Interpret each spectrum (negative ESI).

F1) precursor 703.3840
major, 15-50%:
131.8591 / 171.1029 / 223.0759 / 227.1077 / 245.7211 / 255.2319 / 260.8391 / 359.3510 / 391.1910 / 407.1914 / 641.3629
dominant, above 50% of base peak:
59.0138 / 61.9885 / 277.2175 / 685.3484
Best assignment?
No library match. No formula scored well. Fragments with one fitting formula: 171.1029 C9H15O3-, 59.0138 C2H3O2-. CE 27.5.

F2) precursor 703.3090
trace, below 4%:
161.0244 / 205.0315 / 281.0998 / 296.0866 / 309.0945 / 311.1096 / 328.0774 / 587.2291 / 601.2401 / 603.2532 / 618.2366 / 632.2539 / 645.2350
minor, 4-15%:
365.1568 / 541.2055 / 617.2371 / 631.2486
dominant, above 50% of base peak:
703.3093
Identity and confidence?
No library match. Ranked ion formulas (unconfirmed): C35H47N2O13- 0.15. CE 27.5.

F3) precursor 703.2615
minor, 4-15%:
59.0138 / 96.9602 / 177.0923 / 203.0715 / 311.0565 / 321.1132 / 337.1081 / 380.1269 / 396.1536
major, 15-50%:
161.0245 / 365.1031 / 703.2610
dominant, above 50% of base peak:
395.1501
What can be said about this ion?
C35H43O15-; most likely C35H44O15 as [M-H]-. No structure assigned. Confidence 0.79. CE 27.5.
Fragment ions: m/z 59.0138 C2H3O2- | m/z 161.0245 C9H5O3- | m/z 177.0923 C11H13O2- | m/z 203.0715 C12H11O3- | m/z 311.0565 C17H11O6- | m/z 321.1132 C20H17O4- | m/z 337.1081 C20H17O5- | m/z 365.1031 C21H17O6- | m/z 395.1501 C23H23O6- | m/z 703.2610 C35H43O15- precursor

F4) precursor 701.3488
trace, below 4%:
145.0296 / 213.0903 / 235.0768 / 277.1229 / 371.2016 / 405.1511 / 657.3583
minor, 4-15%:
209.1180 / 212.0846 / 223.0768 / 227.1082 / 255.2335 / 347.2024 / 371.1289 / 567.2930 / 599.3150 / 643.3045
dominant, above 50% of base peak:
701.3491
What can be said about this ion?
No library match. No formula scored well. Neutral losses: CO2 to 657.3583. CE 27.5.

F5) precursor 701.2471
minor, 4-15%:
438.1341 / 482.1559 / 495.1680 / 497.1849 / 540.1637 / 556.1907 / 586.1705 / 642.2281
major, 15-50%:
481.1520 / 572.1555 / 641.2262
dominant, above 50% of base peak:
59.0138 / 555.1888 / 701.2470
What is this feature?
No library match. No formula scored well. Neutral losses: C2H4O2 to 641.2262, C6H10O4 to 555.1888. Fragments with one fitting formula: 59.0138 C2H3O2-. CE 27.5.

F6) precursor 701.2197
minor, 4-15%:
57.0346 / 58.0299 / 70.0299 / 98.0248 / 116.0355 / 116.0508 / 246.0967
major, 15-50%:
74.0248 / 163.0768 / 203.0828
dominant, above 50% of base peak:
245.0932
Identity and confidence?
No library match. Ranked ion formulas (unconfirmed): C31H36F3N2O13- 0.86; C25H41N4O17S- 0.13. Top candidate: [M-H]- of C31H37F3N2O13. Under C31H36F3N2O13-: peaks explained: 245.0932 C13H13N2O3-, 203.0828 C11H11N2O2-, 163.0768 C10H11O2-, 116.0508 C8H6N-, 116.0355 C4H6NO3-, 98.0248 C4H4NO2-, 74.0248 C2H4NO2-, 70.0299 C3H4NO-, 58.0299 C2H4NO-, 57.0346 C3H5O-. CE 27.5.

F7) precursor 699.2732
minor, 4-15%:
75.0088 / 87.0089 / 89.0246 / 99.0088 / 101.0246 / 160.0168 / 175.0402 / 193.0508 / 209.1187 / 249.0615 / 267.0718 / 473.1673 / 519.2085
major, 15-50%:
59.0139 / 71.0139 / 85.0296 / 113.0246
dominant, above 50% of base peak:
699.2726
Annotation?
C29H47O19-; most likely C29H48O19 as [M-H]-. No structure assigned. Confidence 0.77. CE 27.5.
Fragment ions: m/z 59.0139 C2H3O2- | m/z 71.0139 C3H3O2- | m/z 75.0088 C2H3O3- | m/z 85.0296 C4H5O2- | m/z 87.0089 C3H3O3- | m/z 89.0246 C3H5O3- | m/z 99.0088 C4H3O3- | m/z 101.0246 C4H5O3- | m/z 113.0246 C5H5O3- | m/z 175.0402 C10H7O3- | m/z 193.0508 C10H9O4- | m/z 209.1187 C12H17O3- | m/z 249.0615 C9H13O8- | m/z 267.0718 C9H15O9- | m/z 473.1673 C21H29O12- | m/z 519.2085 C23H35O13- | m/z 699.2726 C29H47O19- precursor

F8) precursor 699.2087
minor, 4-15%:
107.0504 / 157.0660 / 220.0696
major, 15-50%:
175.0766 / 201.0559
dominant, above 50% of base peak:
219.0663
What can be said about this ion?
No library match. Ranked ion formulas (unconfirmed): C38H35O13- 0.81. Top candidate: [M-H]- of C38H36O13. Under C38H35O13-: peaks explained: 219.0663 C12H11O4-, 201.0559 C12H9O3-, 175.0766 C11H11O2-, 157.0660 C11H9O-, 107.0504 C7H7O-. CE 27.5.

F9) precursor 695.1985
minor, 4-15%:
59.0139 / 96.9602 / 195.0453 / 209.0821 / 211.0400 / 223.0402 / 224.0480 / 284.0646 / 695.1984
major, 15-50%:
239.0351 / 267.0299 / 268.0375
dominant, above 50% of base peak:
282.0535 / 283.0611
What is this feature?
C35H35O15-; most likely C35H36O15 as [M-H]-. No structure assigned. Confidence 0.82. CE 27.5.
Fragment ions: m/z 59.0139 C2H3O2- | m/z 195.0453 C13H7O2- | m/z 209.0821 C11H13O4- | m/z 211.0400 C13H7O3- | m/z 268.0375 C15H8O5-• | m/z 282.0535 C16H10O5-• | m/z 283.0611 C16H11O5- | m/z 695.1984 C35H35O15- precursor

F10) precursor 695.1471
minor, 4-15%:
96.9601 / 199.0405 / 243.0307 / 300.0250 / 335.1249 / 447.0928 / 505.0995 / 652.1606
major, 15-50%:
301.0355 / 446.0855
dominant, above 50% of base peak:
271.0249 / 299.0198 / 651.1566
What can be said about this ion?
[M-H]- of C30H32O19; a weak lead is CC1OC(Oc2cc(O)c3c(=O)c(OC4OC(COC(=O)CC(=O)O)C(O)C(O)C4O)c(-c4ccc(O)c(O)c4)oc3c2)C(O)C(O)C1O or something close to it. Confidence 0.52. CE 27.5.
Fragment ions: m/z 199.0405 C12H7O3- | m/z 243.0307 C13H7O5- | m/z 301.0355 C15H9O7- | m/z 446.0855 C21H18O11-• | m/z 447.0928 C21H19O11- | m/z 505.0995 C23H21O13- | m/z 651.1566 C29H31O17- loss of CO2
Ranked candidates for C30H32O19 [M-H]-: CC1OC(Oc2cc(O)c3c(=O)c(OC4OC(COC(=O)CC(=O)O)C(O)C(O)C4O)c(-c4ccc(O)c(O)c4)oc3c2)C(O)C(O)C1O (39%) | Quercetin 3-(6''-malonylneohesperidoside), CC1OC(OC2C(Oc3c(-c4ccc(O)c(O)c4)oc4cc(O)cc(O)c4c3=O)OC(COC(=O)CC(=O)O)C(O)C2O)C(O)C(O)C1O (3%) | other (58%)

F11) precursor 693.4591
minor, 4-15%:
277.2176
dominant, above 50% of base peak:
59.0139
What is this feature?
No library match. Ranked ion formulas (unconfirmed): C39H65O10- 0.90. Top candidate: [M-H]- of C39H66O10. Under C39H65O10-: main product ions: 277.2176 C18H29O2-, 59.0139 C2H3O2-. CE 27.5.

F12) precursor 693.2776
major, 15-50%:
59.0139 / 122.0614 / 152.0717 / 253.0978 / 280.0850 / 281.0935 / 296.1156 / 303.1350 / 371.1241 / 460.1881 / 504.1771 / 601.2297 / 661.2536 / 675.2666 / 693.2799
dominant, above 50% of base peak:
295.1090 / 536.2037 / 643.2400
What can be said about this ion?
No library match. No formula scored well. Neutral losses: H2O to 675.2666. Fragments with one fitting formula: 152.0717 C8H10NO2-, 122.0614 C7H8NO-, 59.0139 C2H3O2-. CE 27.5.

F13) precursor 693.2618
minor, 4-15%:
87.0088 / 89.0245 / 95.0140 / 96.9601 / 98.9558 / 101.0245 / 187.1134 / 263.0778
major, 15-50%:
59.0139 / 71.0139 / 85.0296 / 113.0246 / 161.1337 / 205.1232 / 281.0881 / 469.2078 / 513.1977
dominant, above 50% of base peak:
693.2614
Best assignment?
Best ion formula, uncertain: C30H45O18-. Confidence 0.63. CE 27.5.
Fragment ions: m/z 59.0139 C2H3O2- | m/z 71.0139 C3H3O2- | m/z 85.0296 C4H5O2- | m/z 87.0088 C3H3O3- | m/z 89.0245 C3H5O3- | m/z 95.0140 C5H3O2- | m/z 101.0245 C4H5O3- | m/z 113.0246 C5H5O3- | m/z 161.1337 C12H17- | m/z 187.1134 C13H15O- | m/z 205.1232 C13H17O2- | m/z 263.0778 C10H15O8- | m/z 281.0881 C10H17O9- | m/z 469.2078 C23H33O10- | m/z 513.1977 C24H33O12- | m/z 693.2614 C30H45O18- precursor

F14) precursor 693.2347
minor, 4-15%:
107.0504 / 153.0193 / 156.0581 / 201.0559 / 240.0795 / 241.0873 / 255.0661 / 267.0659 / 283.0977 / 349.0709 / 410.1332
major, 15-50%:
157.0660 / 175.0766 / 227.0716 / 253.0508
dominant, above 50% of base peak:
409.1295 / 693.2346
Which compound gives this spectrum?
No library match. Ranked ion formulas (unconfirmed): C40H37O11- 0.79. Top candidate: [M-H]- of C40H38O11. Under C40H37O11-: fragments: 409.1295 C23H21O7-, 283.0977 C17H15O4-, 267.0659 C16H11O4-, 255.0661 C15H11O4-, 253.0508 C15H9O4-, 241.0873 C15H13O3-, 227.0716 C14H11O3-, 201.0559 C12H9O3-, 175.0766 C11H11O2-, 157.0660 C11H9O-, 153.0193 C7H5O4-, 107.0504 C7H7O-. CE 27.5.

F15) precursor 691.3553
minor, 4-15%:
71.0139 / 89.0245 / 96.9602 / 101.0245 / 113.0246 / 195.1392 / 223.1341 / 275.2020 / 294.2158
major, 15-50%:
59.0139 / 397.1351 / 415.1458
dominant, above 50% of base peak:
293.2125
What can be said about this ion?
Best ion formula, uncertain: C33H55O15-. Confidence 0.80. CE 27.5.
Fragment ions: m/z 59.0139 C2H3O2- | m/z 71.0139 C3H3O2- | m/z 89.0245 C3H5O3- | m/z 101.0245 C4H5O3- | m/z 113.0246 C5H5O3- | m/z 195.1392 C12H19O2- | m/z 223.1341 C13H19O3- | m/z 275.2020 C18H27O2- | m/z 293.2125 C18H29O3- | m/z 397.1351 C15H25O12- | m/z 415.1458 C15H27O13-

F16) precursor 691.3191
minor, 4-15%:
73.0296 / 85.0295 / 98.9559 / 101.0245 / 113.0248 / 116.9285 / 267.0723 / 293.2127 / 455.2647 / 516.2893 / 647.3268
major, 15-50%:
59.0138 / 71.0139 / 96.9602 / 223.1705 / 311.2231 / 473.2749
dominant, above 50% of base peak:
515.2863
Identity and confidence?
Best ion formula, uncertain: C32H51O16-. Confidence 0.90. CE 27.5.
Fragment ions: m/z 59.0138 C2H3O2- | m/z 71.0139 C3H3O2- | m/z 73.0296 C3H5O2- | m/z 85.0295 C4H5O2- | m/z 101.0245 C4H5O3- | m/z 113.0248 C5H5O3- | m/z 223.1705 C14H23O2- | m/z 267.0723 C9H15O9- | m/z 293.2127 C18H29O3- | m/z 311.2231 C18H31O4- | m/z 455.2647 C24H39O8- | m/z 473.2749 C24H41O9- | m/z 515.2863 C26H43O10-

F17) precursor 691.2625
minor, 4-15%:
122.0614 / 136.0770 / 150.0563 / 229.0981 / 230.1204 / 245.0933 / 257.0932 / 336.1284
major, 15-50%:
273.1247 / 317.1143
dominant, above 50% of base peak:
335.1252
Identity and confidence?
Best ion formula, uncertain: C35H39N4O11-. Confidence 0.51. CE 27.5.
Fragment ions: m/z 122.0614 C7H8NO- | m/z 136.0770 C8H10NO- | m/z 150.0563 C8H8NO2- | m/z 229.0981 C13H13N2O2- | m/z 245.0933 C13H13N2O3- | m/z 257.0932 C14H13N2O3- | m/z 273.1247 C15H17N2O3- | m/z 317.1143 C16H17N2O5- | m/z 335.1252 C16H19N2O6-

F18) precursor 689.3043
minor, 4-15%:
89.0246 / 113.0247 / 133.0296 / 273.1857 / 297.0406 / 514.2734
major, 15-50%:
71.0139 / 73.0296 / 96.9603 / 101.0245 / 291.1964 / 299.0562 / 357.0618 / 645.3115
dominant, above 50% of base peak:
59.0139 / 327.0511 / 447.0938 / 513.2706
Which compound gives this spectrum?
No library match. No formula scored well. Fragments with one fitting formula: 113.0247 C5H5O3-, 101.0245 C4H5O3-, 89.0246 C3H5O3-, 73.0296 C3H5O2-, 71.0139 C3H3O2-, 59.0139 C2H3O2-. CE 27.5.

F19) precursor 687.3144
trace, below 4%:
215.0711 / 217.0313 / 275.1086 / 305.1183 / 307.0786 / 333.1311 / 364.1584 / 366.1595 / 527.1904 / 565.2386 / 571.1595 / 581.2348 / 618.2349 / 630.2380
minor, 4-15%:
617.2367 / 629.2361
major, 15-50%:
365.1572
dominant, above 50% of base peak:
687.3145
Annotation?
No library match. Ranked ion formulas (unconfirmed): C35H47N2O12- 0.27. CE 27.5.

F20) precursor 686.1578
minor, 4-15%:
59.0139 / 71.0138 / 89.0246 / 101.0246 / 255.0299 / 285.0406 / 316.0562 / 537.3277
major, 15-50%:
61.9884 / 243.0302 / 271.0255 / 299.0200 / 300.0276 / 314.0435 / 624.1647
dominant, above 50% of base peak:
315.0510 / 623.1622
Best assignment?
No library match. No formula scored well. Fragments with one fitting formula: 71.0138 C3H3O2-, 59.0139 C2H3O2-. CE 27.5.

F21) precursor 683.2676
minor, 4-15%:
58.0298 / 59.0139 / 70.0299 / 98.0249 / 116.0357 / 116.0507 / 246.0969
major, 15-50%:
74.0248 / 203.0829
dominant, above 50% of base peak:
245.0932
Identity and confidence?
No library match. Ranked ion formulas (unconfirmed): C31H43N2O15- 0.38. Fragments with one fitting formula: 116.0507 C8H6N-, 116.0357 C4H6NO3-, 98.0249 C4H4NO2-, 74.0248 C2H4NO2-, 70.0299 C3H4NO-, 59.0139 C2H3O2-, 58.0298 C2H4NO-. CE 27.5.

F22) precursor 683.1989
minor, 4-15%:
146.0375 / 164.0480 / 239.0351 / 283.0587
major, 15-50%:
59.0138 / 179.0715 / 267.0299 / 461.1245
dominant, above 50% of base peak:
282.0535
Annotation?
Best ion formula, uncertain: C34H35O15-. Confidence 0.80. CE 27.5.
Fragment ions: m/z 59.0138 C2H3O2- | m/z 179.0715 C10H11O3- | m/z 282.0535 C16H10O5-• | m/z 461.1245 C26H21O8-

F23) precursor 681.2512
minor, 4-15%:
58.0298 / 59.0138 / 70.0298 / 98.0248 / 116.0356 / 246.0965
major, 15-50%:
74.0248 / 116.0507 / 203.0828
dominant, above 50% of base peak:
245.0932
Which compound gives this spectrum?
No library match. No formula scored well. Fragments with one fitting formula: 116.0507 C8H6N-, 116.0356 C4H6NO3-, 98.0248 C4H4NO2-, 74.0248 C2H4NO2-, 70.0298 C3H4NO-, 59.0138 C2H3O2-, 58.0298 C2H4NO-. CE 27.5.

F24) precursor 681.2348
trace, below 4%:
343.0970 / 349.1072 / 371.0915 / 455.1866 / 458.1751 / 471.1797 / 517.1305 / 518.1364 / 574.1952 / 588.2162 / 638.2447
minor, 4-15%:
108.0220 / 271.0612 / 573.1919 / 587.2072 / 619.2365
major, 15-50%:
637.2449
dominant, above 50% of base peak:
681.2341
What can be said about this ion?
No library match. No formula scored well. Neutral losses: CO2 to 637.2449. CE 27.5.

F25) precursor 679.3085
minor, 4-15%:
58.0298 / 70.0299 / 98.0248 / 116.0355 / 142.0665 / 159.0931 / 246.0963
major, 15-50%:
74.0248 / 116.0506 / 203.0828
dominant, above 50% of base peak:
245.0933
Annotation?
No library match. No formula scored well. Fragments with one fitting formula: 116.0506 C8H6N-, 116.0355 C4H6NO3-, 98.0248 C4H4NO2-, 74.0248 C2H4NO2-, 70.0299 C3H4NO-, 58.0298 C2H4NO-. CE 27.5.

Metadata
Organism listed for the study: Amorpha fruticosa
MS platform: Q Exactive
Project: Reference metabolome of Amorpha fruticosa, several tissues, redundant spectra removed
